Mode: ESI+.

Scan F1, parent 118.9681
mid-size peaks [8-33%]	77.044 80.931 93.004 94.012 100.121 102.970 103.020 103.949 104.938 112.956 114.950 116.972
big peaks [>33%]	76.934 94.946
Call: Likely inorganic or metal-containing ion. This scan alone may not settle the call. Confidence 0.65. Eluted at 3.8 min.

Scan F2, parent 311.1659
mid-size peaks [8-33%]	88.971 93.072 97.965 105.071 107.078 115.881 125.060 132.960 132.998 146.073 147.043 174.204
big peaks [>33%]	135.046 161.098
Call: Composition C20H23O3+; not identified further. Much of the strong signal is not assigned to this ion. Eluted at 4.1 min.

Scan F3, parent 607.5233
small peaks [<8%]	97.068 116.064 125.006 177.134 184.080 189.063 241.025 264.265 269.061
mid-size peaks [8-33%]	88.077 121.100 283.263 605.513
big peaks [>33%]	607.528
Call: Not annotated. Eluted at 4.9 min.

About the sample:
The study covers: Mus musculus, Trypanosoma cruzi
MS platform: maXis
Study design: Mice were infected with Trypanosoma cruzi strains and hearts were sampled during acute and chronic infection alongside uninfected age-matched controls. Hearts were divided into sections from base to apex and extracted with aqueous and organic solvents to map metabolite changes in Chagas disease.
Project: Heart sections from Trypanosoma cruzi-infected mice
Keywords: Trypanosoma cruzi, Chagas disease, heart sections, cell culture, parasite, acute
